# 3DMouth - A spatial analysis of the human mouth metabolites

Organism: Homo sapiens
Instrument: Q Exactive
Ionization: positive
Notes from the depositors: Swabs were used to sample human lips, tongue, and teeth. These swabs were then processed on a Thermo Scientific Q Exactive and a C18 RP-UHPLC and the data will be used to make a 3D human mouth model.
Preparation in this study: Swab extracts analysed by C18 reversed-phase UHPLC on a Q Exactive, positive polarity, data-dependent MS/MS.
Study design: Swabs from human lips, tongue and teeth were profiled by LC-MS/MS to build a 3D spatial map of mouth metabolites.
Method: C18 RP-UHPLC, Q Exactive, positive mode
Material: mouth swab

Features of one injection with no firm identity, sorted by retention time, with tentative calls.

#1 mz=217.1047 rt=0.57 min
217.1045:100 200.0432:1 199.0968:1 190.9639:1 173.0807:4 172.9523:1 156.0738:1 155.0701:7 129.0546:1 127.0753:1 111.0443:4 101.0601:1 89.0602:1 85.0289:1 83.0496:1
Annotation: Candidate ion formulas, none certain: C8H18NaO5+ (score 0.56, explains 74%). Top candidate: [M+Na]+ of C8H18O5. Assuming C8H18NaO5+: fragment formulas: 129.0546 C6H9O3+, 127.0753 C7H11O2+, 111.0443 C6H7O2+, 101.0601 C5H9O2+, 89.0602 C4H9O2+, 85.0289 C4H5O2+, 83.0496 C5H7O+.

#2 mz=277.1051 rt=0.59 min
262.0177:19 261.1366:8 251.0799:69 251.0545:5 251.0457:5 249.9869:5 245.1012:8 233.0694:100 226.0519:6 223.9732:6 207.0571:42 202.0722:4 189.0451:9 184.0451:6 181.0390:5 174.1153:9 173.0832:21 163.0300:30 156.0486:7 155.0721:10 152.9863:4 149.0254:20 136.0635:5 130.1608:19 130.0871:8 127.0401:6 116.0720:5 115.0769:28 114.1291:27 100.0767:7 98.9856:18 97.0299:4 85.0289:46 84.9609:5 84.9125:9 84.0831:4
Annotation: Fragments with one fitting formula: 130.0871 C6H12NO2+, 127.0401 C6H7O3+, 100.0767 C5H10NO+, 85.0289 C4H5O2+.

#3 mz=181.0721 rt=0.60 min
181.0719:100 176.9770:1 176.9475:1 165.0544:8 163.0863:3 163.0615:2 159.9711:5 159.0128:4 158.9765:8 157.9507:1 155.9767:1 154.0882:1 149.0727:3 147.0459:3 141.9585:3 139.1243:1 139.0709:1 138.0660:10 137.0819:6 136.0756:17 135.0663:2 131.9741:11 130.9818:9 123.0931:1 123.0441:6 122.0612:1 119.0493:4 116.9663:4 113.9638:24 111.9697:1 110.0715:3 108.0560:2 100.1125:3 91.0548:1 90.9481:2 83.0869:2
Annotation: C7H9N4O2+; most likely C7H8N4O2 as [M+H]+. No structure assigned.

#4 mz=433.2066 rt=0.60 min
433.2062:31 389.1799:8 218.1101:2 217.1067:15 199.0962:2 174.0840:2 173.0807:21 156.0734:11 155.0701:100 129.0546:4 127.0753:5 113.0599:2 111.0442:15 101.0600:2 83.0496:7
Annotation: [M+H]+ of C20H32O10; best candidate, uncertain: 1,4,7,14,17,20-hexaoxacyclohexacosane-8,13,21,26-tetrone, O=C1CCCCC(=O)OCCOCCOC(=O)CCCCC(=O)OCCOCCO1. Likely class: Carboxylic acids and derivatives.
Peak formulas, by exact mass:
  83.0496 C5H7O+
  111.0442 C6H7O2+
  127.0753 C7H11O2+
  129.0546 C6H9O3+
  217.1067 C10H17O5+
  389.1799 C18H29O9+ loss of C2H4O
  433.2062 C20H33O10+ precursor
Ranked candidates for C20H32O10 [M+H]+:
  1,4,7,14,17,20-hexaoxacyclohexacosane-8,13,21,26-tetrone, O=C1CCCCC(=O)OCCOCCOC(=O)CCCCC(=O)OCCOCCO1 67%
  other 33%

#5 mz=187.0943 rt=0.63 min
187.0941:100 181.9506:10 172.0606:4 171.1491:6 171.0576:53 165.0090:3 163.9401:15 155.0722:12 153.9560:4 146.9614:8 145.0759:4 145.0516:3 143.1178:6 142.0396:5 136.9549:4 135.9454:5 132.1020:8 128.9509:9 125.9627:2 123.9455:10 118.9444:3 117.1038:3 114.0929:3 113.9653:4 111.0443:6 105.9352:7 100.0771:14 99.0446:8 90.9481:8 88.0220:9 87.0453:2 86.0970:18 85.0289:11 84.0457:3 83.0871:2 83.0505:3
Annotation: Reads as inorganic or metal-containing ion. A better scan would help confirm this.

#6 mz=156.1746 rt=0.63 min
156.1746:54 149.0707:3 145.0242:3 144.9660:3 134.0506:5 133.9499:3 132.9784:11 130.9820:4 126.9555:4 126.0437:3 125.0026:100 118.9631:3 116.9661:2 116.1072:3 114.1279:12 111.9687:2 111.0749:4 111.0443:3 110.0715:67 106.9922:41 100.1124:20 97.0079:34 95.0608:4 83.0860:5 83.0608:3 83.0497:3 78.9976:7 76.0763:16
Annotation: Ion formula C10H22N+; adduct and structure open. Some main peaks are unassigned, so the spectrum may be mixed.

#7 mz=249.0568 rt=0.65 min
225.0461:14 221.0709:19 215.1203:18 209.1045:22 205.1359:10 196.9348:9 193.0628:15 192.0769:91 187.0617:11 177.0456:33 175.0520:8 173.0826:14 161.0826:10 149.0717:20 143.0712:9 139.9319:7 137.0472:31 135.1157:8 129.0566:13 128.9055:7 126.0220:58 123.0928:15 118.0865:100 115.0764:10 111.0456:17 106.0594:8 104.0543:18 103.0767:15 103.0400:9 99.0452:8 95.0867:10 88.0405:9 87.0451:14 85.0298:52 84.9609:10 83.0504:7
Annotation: Fragments with one fitting formula: 143.0712 C7H11O3+, 123.0928 C7H11N2+, 115.0764 C6H11O2+, 103.0400 C4H7O3+, 99.0452 C5H7O2+, 95.0867 C7H11+, 87.0451 C4H7O2+.

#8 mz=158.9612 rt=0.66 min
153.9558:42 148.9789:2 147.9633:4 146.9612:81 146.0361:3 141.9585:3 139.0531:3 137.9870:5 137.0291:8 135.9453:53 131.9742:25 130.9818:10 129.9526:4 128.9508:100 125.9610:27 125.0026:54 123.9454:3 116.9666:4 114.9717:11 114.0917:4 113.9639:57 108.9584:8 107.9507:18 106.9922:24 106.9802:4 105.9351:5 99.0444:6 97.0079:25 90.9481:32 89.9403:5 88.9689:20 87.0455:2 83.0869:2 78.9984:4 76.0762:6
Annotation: Reads as inorganic or metal-containing ion.
